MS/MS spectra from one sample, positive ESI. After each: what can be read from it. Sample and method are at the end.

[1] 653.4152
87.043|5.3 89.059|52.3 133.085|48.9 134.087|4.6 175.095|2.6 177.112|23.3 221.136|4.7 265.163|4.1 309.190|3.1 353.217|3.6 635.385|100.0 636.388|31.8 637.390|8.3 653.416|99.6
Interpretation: Low-mass fragments fit 89.059 C4H9O2+, 87.043 C4H7O2+. Often a marker: 89.059 (polyethylene glycol unit); isomers are possible. No formula scored well. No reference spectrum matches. It comes off at 182 s.

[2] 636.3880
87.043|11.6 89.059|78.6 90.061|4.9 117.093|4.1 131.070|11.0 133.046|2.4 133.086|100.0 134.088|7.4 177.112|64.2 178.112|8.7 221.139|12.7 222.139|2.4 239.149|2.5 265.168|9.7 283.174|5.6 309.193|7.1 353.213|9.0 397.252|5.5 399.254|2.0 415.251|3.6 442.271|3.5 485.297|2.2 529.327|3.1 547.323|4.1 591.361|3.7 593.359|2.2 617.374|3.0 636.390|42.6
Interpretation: Low-mass fragments fit 89.059 C4H9O2+, 87.043 C4H7O2+. Often a marker: 89.059 (polyethylene glycol unit); isomers are possible. No formula scored well. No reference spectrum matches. It comes off at 183 s.

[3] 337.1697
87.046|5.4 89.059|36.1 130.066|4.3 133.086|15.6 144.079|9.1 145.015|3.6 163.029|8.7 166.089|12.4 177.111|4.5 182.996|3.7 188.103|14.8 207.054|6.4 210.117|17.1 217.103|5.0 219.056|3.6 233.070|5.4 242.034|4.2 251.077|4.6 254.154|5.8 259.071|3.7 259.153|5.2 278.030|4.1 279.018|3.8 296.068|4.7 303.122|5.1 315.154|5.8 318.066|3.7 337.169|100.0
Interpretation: Low-mass fragments fit 133.086 C6H13O3+, 130.066 C9H8N+, 89.059 C4H9O2+. Often a marker: 133.086 (polyethylene glycol unit), 89.059 (polyethylene glycol unit); isomers are possible. No formula scored well. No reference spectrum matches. It comes off at 184 s.

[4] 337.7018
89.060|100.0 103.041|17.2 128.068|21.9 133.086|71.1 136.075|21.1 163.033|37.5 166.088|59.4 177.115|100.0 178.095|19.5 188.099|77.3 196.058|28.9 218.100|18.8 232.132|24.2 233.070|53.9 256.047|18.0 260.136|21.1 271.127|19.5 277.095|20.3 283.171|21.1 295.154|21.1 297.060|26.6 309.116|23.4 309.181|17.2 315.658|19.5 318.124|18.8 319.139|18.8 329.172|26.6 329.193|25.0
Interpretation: Low-mass fragments fit 133.086 C6H13O3+, 89.060 C4H9O2+. Often a marker: 133.086 (polyethylene glycol unit), 89.060 (polyethylene glycol unit); isomers are possible. No formula scored well. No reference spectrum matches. It comes off at 184 s.

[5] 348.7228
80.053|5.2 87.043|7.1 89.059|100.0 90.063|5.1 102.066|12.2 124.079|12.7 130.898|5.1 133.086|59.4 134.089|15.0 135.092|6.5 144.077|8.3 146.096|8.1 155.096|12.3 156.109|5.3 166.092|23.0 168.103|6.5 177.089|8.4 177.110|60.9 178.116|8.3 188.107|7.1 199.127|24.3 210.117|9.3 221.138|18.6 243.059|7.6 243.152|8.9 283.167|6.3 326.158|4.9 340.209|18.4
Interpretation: Low-mass fragments fit 146.096 C10H12N+, 133.086 C6H13O3+, 89.059 C4H9O2+. Often a marker: 133.086 (polyethylene glycol unit), 89.059 (polyethylene glycol unit); isomers are possible. No formula scored well. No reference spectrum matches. It comes off at 186 s.

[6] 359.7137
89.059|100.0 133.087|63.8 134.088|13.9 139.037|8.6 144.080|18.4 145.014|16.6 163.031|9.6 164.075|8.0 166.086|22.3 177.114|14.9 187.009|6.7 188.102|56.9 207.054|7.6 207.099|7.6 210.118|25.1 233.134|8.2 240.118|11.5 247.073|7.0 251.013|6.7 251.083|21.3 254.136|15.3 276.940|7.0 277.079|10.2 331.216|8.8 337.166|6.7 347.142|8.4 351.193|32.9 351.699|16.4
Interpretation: Low-mass fragments fit 145.014 C5H5O5+, 144.080 C10H10N+, 133.087 C6H13O3+, 89.059 C4H9O2+. Often a marker: 133.087 (polyethylene glycol unit), 89.059 (polyethylene glycol unit); isomers are possible. No formula scored well. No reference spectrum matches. It comes off at 187 s.

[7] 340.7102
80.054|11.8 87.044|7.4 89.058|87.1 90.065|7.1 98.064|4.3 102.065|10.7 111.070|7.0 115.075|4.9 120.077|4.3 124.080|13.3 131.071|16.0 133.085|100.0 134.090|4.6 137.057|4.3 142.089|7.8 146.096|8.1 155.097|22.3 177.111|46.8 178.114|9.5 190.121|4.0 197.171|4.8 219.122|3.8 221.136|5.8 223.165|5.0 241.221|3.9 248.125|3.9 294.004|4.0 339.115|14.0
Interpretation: Low-mass fragments fit 131.071 C6H11O3+, 102.065 C3H8N3O+, 87.044 C4H7O2+. No formula scored well. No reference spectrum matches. It comes off at 187 s.

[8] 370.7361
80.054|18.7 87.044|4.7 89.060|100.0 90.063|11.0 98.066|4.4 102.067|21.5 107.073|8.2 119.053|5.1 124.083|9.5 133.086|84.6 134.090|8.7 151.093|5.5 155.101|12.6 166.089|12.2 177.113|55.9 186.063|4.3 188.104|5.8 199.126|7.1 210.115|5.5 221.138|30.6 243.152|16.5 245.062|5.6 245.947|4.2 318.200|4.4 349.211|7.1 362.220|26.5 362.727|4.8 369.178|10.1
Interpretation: Low-mass fragments fit 133.086 C6H13O3+, 89.060 C4H9O2+. Often a marker: 133.086 (polyethylene glycol unit), 89.060 (polyethylene glycol unit); isomers are possible. No formula scored well. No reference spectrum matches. It comes off at 189 s.

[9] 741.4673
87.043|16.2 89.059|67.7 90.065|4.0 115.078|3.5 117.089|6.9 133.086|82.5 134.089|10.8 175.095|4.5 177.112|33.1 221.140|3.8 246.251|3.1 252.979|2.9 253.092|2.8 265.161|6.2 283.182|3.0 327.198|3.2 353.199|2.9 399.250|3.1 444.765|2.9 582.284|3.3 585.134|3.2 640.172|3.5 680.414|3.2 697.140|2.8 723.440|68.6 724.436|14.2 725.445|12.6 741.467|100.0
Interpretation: Low-mass fragments fit 133.086 C6H13O3+, 89.059 C4H9O2+, 87.043 C4H7O2+. Often a marker: 133.086 (polyethylene glycol unit), 89.059 (polyethylene glycol unit); isomers are possible. No formula scored well. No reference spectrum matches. It comes off at 189 s.

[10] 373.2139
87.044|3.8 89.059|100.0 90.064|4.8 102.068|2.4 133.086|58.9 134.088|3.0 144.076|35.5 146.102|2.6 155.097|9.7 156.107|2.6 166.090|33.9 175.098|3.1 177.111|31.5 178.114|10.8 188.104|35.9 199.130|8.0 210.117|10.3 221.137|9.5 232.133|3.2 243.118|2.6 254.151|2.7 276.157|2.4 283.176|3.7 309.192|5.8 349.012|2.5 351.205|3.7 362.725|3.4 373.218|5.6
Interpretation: Reads as magnesium adduct ion (MgC11H33N4O8+). It comes off at 190 s.

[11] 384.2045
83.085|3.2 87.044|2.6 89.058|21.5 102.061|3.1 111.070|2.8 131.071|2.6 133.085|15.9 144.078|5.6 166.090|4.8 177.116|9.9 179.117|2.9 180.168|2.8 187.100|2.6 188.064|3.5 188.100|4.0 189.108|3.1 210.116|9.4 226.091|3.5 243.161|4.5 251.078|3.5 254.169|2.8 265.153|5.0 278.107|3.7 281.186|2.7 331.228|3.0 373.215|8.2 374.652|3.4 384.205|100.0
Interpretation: Low-mass fragments fit 131.071 C6H11O3+, 87.044 C4H7O2+, 83.085 C6H11+. No formula scored well. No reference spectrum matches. It comes off at 191 s.

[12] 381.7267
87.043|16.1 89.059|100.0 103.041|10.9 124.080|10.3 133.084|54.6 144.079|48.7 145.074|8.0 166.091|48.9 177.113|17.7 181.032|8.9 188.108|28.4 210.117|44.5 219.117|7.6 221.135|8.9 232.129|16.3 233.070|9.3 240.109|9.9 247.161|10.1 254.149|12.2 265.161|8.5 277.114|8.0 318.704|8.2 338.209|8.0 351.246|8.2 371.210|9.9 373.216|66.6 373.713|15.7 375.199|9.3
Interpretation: Low-mass fragments fit 89.059 C4H9O2+. Often a marker: 89.059 (polyethylene glycol unit); isomers are possible. No formula scored well. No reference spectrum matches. It comes off at 191 s.

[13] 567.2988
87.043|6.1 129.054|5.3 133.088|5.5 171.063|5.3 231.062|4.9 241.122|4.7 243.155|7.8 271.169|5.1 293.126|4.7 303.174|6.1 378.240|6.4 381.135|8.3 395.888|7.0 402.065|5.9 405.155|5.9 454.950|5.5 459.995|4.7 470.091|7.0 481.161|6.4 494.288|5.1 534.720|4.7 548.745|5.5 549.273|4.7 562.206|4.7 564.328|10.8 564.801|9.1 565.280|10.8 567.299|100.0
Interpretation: Tentative composition C24H48NaO13+. Another ion of the same compound would help confirm this. It comes off at 192 s.

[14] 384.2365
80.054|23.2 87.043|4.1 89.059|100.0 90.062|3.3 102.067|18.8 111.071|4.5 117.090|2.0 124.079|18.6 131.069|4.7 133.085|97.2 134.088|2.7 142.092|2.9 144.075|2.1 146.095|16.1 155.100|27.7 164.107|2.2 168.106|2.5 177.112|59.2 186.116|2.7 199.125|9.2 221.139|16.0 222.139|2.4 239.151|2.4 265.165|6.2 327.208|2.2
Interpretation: Tentative composition C20H34NO6+. A better scan would help confirm this. It comes off at 192 s.
Annotated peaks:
- 87.043: C4H7O2+
- 89.059: C4H9O2+
- 131.069: C6H11O3+
- 133.085: C6H13O3+
- 177.112: C8H17O4+
- 221.139: C10H21O5+ (loss of C10H13NO)
- 265.165: C12H25O6+ (loss of C8H9N)

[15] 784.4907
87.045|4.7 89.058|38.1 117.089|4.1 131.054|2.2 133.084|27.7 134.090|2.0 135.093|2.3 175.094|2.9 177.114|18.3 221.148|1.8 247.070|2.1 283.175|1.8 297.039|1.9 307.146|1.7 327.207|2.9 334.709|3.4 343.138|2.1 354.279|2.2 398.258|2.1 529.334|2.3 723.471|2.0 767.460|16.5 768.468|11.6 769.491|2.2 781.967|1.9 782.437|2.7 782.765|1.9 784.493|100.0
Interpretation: Tentative composition C34H74NO18+. A better scan would help confirm this. It comes off at 193 s.

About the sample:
Organism: Homo sapiens
Instrument: maXis
Study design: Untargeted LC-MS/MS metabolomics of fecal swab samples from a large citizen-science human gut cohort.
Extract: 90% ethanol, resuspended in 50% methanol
Clinical group: unhealthy (not otherwise specified)
Material: feces
Study: AmericanGut3K dataset
